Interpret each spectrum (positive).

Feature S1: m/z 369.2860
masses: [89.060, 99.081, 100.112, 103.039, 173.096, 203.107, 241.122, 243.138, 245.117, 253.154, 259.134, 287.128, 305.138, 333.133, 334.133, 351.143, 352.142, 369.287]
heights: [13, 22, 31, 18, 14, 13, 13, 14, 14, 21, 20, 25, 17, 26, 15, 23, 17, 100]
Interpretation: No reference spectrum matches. No formula scored well. Low-mass fragments fit 103.039 C4H7O3+, 100.112 C6H14N+, 99.081 C6H11O+, 89.060 C4H9O2+. Commonly read as 89.060 (polyethylene glycol unit), though other structures fit. tR 281 s.

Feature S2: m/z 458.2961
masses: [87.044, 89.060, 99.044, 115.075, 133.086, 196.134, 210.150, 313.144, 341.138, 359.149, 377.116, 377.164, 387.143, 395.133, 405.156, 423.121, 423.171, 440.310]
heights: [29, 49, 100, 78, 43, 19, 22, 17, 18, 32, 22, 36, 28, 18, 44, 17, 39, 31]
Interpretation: Tentative composition C20H44NO10+. Some main peaks are unassigned, so the spectrum may be mixed. tR 293 s.

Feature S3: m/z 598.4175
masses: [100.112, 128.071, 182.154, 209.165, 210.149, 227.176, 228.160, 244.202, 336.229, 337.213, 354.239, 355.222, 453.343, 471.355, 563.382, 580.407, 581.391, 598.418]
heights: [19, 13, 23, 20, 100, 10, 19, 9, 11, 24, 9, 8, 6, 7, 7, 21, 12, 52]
annotation: ["C6H14N+", "C6H10NO2+", "C11H20NO+", "C12H21N2O+", "C12H20NO2+", "C12H23N2O2+", "C12H22NO3+", "C12H26N3O2+", "C18H30N3O3+", "C18H29N2O4+", "C18H32N3O4+", null, "C24H45N4O4+", "C24H47N4O5+", "C30H51N4O6+ loss of H2O + NH3", "C30H54N5O6+ loss of H2O", "C30H53N4O7+ loss of NH3", "C30H56N5O7+ precursor"]
Interpretation: Ion C30H56N5O7+, likely [M+H]+ of C30H55N5O7; structure open. tR 295 s.

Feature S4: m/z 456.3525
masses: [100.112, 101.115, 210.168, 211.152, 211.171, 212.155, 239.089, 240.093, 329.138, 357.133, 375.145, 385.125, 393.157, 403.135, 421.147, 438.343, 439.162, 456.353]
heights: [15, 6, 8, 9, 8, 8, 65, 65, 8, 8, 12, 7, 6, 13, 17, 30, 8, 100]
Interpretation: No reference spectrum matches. No formula scored well. Losses from the precursor: H2O to 438.343. Low-mass fragments fit 100.112 C6H14N+. tR 287 s.

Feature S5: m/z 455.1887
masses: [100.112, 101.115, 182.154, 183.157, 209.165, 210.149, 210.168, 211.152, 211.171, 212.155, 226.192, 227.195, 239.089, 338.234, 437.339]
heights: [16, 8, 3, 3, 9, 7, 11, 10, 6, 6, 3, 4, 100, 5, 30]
annotation: [null, null, null, null, null, null, null, null, null, null, null, null, "C10H16NaO5+", null, null]
Interpretation: [2M+Na]+ of C10H16O5, probably Lactone G (AA-DEG), O=C1CCCCC(=O)OCCOCCO1. This ion alone may not settle the call. tR 284 s.

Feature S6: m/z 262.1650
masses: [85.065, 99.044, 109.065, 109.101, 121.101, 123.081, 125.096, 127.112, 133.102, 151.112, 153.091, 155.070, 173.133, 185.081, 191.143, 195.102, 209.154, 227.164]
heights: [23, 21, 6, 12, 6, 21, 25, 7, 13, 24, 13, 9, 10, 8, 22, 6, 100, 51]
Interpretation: The ion is C12H24NO5+. A better scan would help confirm this. tR 296 s.

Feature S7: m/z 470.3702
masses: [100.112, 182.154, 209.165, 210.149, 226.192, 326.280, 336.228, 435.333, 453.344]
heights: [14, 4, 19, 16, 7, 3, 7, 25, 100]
annotation: ["C6H14N+", null, "C12H21N2O+", "C12H20NO2+", "C12H24N3O+", null, null, "C24H43N4O3+ loss of H2O + NH3", "C24H45N4O4+ loss of NH3"]
Interpretation: Tentatively O=C1CCCCC(=O)NCCCCCCNC(=O)CCCCC(=O)NCCCCCCN1 (C24H44N4O4, [M+NH4]+). tR 288 s.
Chance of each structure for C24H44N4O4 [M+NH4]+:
  O=C1CCCCC(=O)NCCCCCCNC(=O)CCCCC(=O)NCCCCCCN1, p=68%
  other, p=32%

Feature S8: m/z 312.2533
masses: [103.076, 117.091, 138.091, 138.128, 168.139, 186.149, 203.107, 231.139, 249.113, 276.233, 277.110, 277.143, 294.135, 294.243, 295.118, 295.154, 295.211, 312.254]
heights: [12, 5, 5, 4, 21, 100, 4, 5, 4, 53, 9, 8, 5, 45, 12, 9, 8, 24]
annotation: ["C5H11O2+", "C6H13O2+", "C8H12NO+", "C9H16N+", "C10H18NO+", "C10H20NO2+", null, null, null, "C18H30NO+ loss of 2 H2O", null, null, null, "C18H32NO2+ loss of H2O", null, null, null, "C18H34NO3+ precursor"]
Interpretation: Ion C18H34NO3+, likely [M+H]+ of C18H33NO3; structure open. tR 296 s.

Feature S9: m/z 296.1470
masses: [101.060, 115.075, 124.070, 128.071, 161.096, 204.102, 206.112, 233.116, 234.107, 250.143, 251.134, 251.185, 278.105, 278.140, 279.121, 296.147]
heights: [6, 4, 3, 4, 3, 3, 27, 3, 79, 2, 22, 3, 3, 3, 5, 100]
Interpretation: The ion is C13H23NNaO5+. This ion alone may not settle the call. tR 292 s.

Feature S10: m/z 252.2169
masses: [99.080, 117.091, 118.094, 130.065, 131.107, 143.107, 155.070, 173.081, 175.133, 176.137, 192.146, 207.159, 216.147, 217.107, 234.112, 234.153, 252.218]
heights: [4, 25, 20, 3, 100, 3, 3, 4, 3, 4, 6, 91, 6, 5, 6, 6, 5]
annotation: ["C6H11O+", "C6H13O2+", null, null, "C7H15O2+", null, null, null, null, null, null, "C10H23O4+ loss of C2H7N", null, null, null, null, "C12H30NO4+ precursor"]
Interpretation: Ion C12H30NO4+, likely [M+NH4]+ of C12H26O4; structure open. tR 286 s.

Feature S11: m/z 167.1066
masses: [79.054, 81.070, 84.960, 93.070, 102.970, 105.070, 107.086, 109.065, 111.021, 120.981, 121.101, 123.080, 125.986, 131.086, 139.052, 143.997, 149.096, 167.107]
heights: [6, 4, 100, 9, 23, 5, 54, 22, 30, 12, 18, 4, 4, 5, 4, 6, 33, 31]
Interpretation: The ion is C10H15O2+. tR 285 s.

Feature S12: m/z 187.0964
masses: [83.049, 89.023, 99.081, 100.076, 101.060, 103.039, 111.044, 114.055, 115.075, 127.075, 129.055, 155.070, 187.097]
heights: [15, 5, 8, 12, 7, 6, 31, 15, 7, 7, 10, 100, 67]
annotation: ["C5H7O+", "C3H5O3+ loss of C6H10O", "C6H11O+ loss of C3H4O3", null, "C5H9O2+ loss of C4H6O2", "C4H7O3+ loss of C5H8O", "C6H7O2+ loss of C3H8O2", null, "C6H11O2+ loss of C3H4O2", "C7H11O2+ loss of C2H4O2", "C6H9O3+ loss of C3H6O", "C8H11O3+ loss of CH4O", "C9H15O4+ precursor"]
Interpretation: Ion C9H15O4+, likely [M+H]+ of C9H14O4; structure open. tR 295 s.

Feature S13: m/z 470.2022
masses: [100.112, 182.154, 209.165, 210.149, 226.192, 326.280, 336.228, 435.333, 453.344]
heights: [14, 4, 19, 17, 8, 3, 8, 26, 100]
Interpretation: The ion is C22H32NO10+. A better scan would help confirm this. Some main peaks are unassigned, so the spectrum may be mixed. tR 287 s.

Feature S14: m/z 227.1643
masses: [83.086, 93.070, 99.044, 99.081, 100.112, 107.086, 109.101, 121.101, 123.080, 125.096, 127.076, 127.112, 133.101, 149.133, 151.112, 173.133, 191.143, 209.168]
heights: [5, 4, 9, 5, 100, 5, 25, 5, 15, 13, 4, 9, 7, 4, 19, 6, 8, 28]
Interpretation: Ion C13H23O3+, likely [M+H]+ of C13H22O3; structure open. Some main peaks are unassigned, so the spectrum may be mixed. tR 298 s.

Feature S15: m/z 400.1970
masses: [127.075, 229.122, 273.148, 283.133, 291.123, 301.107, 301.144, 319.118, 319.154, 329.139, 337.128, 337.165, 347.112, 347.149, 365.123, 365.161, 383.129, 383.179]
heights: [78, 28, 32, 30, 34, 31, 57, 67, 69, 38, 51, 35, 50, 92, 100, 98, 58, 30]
annotation: ["C7H11O2+", null, null, "C18H19O3+", "C16H19O5+", "C17H17O5+ loss of C2H13NO3", "C18H21O4+ loss of CH9NO4", "C17H19O6+ loss of C2H11NO2", "C18H23O5+ loss of CH7NO3", "C19H21O5+ loss of H9NO3", "C17H21O7+ loss of C2H9NO", "C18H25O6+ loss of CH5NO2", null, "C19H23O6+ loss of 2 H2O + NH3", null, "C19H25O7+ loss of H2O + NH3", null, null]
Interpretation: Ion C19H30NO8+, likely [M+NH4]+ of C19H26O8; structure open. tR 291 s.

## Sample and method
Source given for the study: environmental samples
Instrument: Q Exactive
Study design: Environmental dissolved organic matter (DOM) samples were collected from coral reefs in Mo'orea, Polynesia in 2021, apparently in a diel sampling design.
Setting: coral reef
Material: reef water dissolved organic matter
Title: Moorea2021 Diel PearlJam Recharge
